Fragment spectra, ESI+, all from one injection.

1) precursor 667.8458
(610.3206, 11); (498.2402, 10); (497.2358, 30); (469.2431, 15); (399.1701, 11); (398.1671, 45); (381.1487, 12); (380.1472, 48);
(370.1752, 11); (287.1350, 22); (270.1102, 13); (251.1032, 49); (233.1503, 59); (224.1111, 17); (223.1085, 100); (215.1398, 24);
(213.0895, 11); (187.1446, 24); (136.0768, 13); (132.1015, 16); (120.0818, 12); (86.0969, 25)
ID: By mass alone: 136.0768 C8H10NO+, 86.0969 C5H12N+. RT 4.4 min.

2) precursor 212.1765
(212.1768, 21) (C11H22N3O+ (precursor)); (171.1575, 5); (170.1547, 70) (C10H20NO+); (154.1594, 1); (153.1465, 9); (152.1442, 100) (C10H18N+); (150.1271, 2); (127.1297, 1);
(126.1281, 5) (C8H16N+); (124.1134, 2); (110.0974, 3); (110.0723, 1); (109.1011, 7) (C8H13+); (107.0862, 2); (96.0805, 2); (93.0706, 4);
(91.0551, 1); (83.0486, 1); (82.0668, 2); (79.0536, 2)
ID: Ion C11H22N3O+, likely [M+H]+ of C11H21N3O; structure open. RT 4.2 min.

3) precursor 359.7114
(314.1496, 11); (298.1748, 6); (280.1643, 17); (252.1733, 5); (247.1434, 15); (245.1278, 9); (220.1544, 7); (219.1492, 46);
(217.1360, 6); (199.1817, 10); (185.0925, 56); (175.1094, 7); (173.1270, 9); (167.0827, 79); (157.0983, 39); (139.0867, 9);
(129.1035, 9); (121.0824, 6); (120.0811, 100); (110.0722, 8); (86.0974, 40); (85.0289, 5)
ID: By mass alone: 86.0974 C5H12N+, 85.0289 C4H5O2+. RT 4.2 min.

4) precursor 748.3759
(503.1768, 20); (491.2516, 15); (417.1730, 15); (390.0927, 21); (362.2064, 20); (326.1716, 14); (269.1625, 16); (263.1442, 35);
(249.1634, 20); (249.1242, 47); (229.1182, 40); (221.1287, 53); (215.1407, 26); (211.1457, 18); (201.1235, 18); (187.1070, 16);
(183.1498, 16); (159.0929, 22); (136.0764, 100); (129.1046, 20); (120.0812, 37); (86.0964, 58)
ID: By mass alone: 86.0964 C5H12N+. RT 4.4 min.

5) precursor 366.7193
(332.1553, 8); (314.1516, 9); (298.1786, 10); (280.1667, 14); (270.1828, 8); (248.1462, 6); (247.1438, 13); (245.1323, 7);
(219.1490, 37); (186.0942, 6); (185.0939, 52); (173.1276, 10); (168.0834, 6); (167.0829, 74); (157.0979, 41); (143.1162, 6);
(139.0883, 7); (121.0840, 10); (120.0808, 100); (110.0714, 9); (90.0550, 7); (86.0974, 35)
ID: By mass alone: 139.0883 C7H11N2O+, 110.0714 C5H8N3+, 90.0550 C3H8NO2+, 86.0974 C5H12N+. RT 4.4 min.

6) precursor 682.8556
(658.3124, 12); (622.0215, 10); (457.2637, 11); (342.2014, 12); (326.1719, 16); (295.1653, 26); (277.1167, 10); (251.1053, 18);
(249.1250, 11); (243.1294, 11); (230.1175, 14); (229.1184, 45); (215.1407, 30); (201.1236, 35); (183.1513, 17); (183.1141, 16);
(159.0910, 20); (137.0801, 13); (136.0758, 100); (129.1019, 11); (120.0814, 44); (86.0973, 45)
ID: By mass alone: 86.0973 C5H12N+. RT 4.3 min.

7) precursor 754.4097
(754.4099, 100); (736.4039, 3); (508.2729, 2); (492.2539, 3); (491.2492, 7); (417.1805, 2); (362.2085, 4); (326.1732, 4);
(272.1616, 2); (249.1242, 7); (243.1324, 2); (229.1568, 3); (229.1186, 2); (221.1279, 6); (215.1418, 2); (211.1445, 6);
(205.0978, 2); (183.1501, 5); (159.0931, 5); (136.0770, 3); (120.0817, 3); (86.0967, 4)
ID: Mass differences fit H2O to 736.4039. By mass alone: 136.0770 C8H10NO+, 86.0967 C5H12N+. RT 4.4 min.

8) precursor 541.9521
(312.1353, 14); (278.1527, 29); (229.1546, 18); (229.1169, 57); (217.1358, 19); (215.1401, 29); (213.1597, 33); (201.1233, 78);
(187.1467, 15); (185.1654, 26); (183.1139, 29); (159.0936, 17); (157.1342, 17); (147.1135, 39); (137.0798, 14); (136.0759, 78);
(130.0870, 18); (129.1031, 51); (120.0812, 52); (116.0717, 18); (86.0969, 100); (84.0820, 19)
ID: By mass alone: 116.0717 C5H10NO2+, 86.0969 C5H12N+, 84.0820 C5H10N+. RT 4.2 min.

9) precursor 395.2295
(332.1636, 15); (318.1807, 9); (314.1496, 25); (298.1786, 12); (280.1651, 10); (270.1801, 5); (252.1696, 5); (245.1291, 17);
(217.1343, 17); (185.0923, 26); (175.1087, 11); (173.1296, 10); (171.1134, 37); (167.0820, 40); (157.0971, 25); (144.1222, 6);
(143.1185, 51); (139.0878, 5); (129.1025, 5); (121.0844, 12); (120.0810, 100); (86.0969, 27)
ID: By mass alone: 139.0878 C7H11N2O+, 86.0969 C5H12N+. Ranked ion formulas (unconfirmed): C19H31N4O5+ 0.10. RT 4.3 min.

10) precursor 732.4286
(643.3792, 22); (544.3115, 19); (526.3028, 25); (509.2072, 19); (487.2944, 24); (486.2920, 76); (415.2558, 19); (413.2207, 20);
(398.2482, 14); (397.2446, 60); (369.2508, 28); (299.1802, 19); (298.1773, 100); (281.1684, 17); (280.1664, 95) (C14H22N3O3+); (270.1830, 24) (C13H24N3O3+);
(247.1449, 32) (C14H19N2O2+); (219.1491, 27); (185.0929, 73) (C8H13N2O3+); (167.0821, 45) (C8H11N2O2+); (120.0811, 28); (86.0967, 20) (C5H12N+)
ID: Best ion formula, uncertain: C36H58N7O9+. RT 4.4 min.

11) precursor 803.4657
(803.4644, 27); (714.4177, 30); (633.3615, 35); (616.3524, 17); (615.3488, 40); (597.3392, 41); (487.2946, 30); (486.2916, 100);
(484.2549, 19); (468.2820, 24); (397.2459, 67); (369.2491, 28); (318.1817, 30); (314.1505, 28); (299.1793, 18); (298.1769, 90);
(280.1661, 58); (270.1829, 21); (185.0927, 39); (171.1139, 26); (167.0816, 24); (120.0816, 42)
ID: Unassigned. RT 4.4 min.

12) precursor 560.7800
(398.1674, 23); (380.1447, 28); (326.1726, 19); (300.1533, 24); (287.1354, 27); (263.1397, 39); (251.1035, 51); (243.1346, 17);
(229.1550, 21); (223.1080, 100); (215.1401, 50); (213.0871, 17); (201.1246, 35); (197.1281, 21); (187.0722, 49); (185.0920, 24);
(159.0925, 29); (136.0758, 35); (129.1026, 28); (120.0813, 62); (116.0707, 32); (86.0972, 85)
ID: By mass alone: 159.0925 C10H11N2+, 116.0707 C5H10NO2+, 86.0972 C5H12N+. RT 4.2 min.

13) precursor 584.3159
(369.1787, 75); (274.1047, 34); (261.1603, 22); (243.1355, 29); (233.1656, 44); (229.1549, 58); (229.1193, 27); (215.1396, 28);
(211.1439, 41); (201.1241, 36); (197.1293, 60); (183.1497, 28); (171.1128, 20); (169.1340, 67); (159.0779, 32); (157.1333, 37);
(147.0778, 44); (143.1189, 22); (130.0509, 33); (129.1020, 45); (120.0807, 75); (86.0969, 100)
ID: By mass alone: 130.0509 C5H8NO3+, 86.0969 C5H12N+. RT 4.3 min.

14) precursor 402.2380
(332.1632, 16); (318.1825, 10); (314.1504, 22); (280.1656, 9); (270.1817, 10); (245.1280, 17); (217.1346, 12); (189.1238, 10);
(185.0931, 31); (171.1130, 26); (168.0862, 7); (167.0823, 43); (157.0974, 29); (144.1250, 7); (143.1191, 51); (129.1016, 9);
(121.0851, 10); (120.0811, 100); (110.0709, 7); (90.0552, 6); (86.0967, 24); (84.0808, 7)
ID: By mass alone: 143.1191 C7H15N2O+, 90.0552 C3H8NO2+, 86.0967 C5H12N+, 84.0808 C5H10N+. RT 4.4 min.

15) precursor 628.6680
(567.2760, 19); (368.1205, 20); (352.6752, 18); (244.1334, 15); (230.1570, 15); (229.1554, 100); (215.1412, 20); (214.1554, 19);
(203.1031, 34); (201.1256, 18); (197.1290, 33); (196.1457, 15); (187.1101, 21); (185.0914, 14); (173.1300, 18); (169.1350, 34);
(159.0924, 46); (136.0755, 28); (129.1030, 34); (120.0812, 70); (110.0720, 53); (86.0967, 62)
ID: By mass alone: 169.1350 C9H17N2O+, 159.0924 C10H11N2+, 86.0967 C5H12N+. RT 4.3 min.

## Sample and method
Organism or sample type: Kyphosus
Instrument: maXis
Run details: material: gut digesta; method: polar C18, ESI positive, DDA, maXis HD; gut section: pyloric caeca; extract: 50% MeOH/H2O
Dataset: Fishgut Samples from Kona June 2019
MassIVE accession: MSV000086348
